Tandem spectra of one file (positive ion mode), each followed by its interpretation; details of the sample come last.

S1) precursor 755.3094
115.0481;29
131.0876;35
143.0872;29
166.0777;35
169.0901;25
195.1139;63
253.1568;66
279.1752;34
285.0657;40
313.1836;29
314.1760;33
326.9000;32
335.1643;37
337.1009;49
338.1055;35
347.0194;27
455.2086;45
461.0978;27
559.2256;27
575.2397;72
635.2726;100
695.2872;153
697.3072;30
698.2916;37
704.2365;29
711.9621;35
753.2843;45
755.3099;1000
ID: Fragments: 635.2726 C32H43O13+, 455.2086 C17H36NaO12+, 335.1643 C22H23O3+, 313.1836 C13H29O8+, 279.1752 C20H23O+, 253.1568 C16H22NaO+. Tentative composition C34H52NaO17+. (p = 0.82). tR 287 s.

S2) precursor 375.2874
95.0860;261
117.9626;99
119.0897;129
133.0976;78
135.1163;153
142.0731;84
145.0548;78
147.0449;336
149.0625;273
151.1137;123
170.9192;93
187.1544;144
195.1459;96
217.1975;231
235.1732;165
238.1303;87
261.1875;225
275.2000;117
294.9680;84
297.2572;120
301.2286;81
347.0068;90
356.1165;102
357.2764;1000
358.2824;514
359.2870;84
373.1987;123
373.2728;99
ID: Composition C24H39O3+; not identified further. This scan alone may not settle the call. tR 291 s.

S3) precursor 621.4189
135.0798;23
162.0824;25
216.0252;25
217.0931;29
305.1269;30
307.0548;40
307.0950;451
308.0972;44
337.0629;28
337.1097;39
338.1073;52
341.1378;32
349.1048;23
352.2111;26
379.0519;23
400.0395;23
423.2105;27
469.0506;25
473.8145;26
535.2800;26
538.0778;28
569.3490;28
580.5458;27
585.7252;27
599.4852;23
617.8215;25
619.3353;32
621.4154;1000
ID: Composition C30H62NaO11+; not identified further. Another ion of the same compound would help confirm this. tR 292 s.

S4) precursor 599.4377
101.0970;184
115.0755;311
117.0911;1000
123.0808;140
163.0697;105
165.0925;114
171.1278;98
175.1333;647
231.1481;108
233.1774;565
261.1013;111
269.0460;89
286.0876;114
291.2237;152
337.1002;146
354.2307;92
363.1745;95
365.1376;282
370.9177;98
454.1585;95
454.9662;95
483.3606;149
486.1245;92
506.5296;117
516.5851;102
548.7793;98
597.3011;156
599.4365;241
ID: Peaks explained: 175.1333 C9H19O3+, 117.0911 C6H13O2+, 115.0755 C6H11O2+. Likely PPG (10), CC(O)COC(C)COC(C)COC(C)COC(C)COC(C)COC(C)COC(C)COC(C)COC(C)CO or a close isomer (C30H62O11, [M+H]+). tR 293 s.

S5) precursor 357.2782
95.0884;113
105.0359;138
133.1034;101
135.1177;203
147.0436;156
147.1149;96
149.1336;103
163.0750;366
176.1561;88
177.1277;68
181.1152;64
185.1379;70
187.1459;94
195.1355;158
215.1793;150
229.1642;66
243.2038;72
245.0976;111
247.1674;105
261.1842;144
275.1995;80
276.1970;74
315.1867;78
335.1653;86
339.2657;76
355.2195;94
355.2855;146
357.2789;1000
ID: Fragment formulas: 163.0750 C10H11O2+, 147.0436 C9H7O2+. Tentative composition C24H37O2+. tR 293 s.

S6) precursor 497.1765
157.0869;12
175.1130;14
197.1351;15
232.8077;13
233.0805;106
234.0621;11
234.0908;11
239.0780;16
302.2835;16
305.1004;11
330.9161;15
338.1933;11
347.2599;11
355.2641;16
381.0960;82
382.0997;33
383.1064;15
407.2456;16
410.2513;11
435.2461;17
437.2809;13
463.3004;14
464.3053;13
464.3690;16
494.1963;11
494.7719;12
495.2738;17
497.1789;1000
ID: Tentative composition C25H30NaO9+. This scan alone may not settle the call. tR 296 s.

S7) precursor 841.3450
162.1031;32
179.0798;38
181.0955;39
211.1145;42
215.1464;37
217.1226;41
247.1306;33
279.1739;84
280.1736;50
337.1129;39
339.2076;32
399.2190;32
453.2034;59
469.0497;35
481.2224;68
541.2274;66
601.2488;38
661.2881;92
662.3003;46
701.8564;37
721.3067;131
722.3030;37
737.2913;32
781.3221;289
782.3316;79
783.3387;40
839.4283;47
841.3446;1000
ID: Fragment formulas: 481.2224 C19H38NaO12+, 337.1129 C13H21O10+, 279.1739 C20H23O+, 247.1306 C13H20NaO3+, 217.1226 C14H17O2+. Tentative composition C38H58NaO19+. (p = 0.57). tR 297 s.

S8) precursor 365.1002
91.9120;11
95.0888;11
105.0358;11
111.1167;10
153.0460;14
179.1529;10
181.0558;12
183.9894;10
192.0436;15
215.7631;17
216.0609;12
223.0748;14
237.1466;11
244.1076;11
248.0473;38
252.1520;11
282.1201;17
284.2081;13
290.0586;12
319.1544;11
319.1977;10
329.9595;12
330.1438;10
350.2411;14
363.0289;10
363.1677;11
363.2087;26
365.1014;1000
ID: Tentative composition C19H18NaO6+. This scan alone may not settle the call. tR 298 s.

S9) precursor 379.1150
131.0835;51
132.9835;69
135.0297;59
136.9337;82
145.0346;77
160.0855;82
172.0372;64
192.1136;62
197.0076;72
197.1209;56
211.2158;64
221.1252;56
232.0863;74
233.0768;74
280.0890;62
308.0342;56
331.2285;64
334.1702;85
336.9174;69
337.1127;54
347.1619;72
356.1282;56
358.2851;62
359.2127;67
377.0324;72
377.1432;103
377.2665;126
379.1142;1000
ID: Fragments: 233.0768 C11H14NaO4+, 197.0076 C8H5O6+. Tentative composition C20H20NaO6+. tR 298 s.

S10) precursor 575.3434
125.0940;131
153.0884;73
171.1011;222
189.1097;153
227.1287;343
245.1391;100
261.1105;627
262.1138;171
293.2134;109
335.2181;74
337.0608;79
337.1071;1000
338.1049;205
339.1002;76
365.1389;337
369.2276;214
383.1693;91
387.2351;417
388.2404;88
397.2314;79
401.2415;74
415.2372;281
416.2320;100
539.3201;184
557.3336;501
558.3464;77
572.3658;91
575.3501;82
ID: Tentative composition C29H51O11+. This scan alone may not settle the call. (p = 0.70). tR 299 s.

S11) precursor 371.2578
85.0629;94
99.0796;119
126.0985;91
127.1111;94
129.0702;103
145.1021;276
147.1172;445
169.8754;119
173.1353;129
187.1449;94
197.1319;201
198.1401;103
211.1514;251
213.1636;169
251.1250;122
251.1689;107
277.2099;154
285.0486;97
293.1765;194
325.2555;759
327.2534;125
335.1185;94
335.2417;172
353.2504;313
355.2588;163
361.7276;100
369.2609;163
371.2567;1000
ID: Peaks explained: 213.1636 C16H21+, 197.1319 C15H17+, 147.1172 C11H15+, 99.0796 C6H11O+. Composition C24H35O3+; not identified further. tR 300 s.

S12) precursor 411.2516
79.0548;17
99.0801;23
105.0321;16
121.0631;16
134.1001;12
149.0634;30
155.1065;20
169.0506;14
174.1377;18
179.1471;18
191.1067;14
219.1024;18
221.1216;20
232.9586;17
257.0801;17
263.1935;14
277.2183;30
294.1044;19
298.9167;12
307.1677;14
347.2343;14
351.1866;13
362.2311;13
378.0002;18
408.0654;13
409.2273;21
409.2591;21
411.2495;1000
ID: Tentative composition C24H36NaO4+. This scan alone may not settle the call. tR 300 s.

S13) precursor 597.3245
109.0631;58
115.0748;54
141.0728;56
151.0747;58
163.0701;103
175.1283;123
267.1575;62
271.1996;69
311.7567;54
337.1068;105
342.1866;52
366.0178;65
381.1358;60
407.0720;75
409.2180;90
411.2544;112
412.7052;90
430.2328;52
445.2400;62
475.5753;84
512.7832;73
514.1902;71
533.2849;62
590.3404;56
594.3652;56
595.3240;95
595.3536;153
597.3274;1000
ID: Composition C29H50NaO11+; not identified further. This scan alone may not settle the call. tR 300 s.

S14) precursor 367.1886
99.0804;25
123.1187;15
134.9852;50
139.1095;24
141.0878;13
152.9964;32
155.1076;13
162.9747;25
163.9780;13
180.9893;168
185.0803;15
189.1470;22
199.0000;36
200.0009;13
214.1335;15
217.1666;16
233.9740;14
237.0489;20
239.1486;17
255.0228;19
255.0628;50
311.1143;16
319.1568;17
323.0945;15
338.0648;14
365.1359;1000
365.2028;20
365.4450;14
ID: Tentative composition C16H32O7P+. This scan alone may not settle the call. Some main peaks are unassigned, so the spectrum may be mixed. tR 301 s.

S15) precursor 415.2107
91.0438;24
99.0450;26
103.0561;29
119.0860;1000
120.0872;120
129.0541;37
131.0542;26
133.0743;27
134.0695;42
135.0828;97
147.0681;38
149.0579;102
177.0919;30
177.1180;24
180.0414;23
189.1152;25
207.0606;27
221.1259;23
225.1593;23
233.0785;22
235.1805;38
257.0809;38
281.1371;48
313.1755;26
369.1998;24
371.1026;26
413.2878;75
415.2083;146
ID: Peaks explained: 281.1371 C15H21O5+, 119.0860 C9H11+. Ion C24H31O6+, likely [M+H]+ of C24H30O6; structure open. (p = 0.81). tR 302 s.

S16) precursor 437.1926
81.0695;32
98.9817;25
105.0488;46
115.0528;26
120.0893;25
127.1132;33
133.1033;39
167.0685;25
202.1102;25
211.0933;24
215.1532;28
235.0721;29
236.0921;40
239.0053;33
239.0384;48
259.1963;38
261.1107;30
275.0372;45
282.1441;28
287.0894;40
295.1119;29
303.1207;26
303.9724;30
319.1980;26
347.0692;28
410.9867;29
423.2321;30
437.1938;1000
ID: Tentative composition C24H30NaO6+. This scan alone may not settle the call. tR 303 s.

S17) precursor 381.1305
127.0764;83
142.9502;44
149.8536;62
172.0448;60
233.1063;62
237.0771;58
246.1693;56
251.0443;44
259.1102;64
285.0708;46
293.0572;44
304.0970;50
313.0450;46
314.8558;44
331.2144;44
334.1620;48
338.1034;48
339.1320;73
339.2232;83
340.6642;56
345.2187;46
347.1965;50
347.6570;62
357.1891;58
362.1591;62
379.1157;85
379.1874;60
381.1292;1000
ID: Tentative composition C20H22NaO6+. This scan alone may not settle the call. tR 303 s.

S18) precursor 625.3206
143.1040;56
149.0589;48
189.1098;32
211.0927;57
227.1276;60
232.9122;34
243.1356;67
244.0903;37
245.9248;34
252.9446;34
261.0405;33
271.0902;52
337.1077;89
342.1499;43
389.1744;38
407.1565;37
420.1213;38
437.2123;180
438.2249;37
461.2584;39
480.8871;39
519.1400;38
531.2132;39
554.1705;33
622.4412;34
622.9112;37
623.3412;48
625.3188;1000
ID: Tentative composition C30H50NaO12+. This scan alone may not settle the call. (p = 0.78). tR 304 s.
Ranked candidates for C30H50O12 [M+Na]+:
  CC(CC(=O)O)OC1OC(COC(=O)C(C)(C)C)C(OC(=O)C(C)(C)C)C(OC(=O)C(C)(C)C)C1OC(=O)C(C)(C)C (0.14)
  other (0.86)

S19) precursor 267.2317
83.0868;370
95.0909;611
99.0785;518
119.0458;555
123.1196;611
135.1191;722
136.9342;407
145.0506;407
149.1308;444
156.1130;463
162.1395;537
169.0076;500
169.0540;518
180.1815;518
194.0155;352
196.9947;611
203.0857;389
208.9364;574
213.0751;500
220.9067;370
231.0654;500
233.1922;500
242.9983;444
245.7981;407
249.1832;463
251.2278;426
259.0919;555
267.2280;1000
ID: Composition C17H31O2+; not identified further. This scan alone may not settle the call. tR 305 s.

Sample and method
Source: Homo sapiens
MS platform: maXis
Material: feces
Study: Danone fermentation study
Accession: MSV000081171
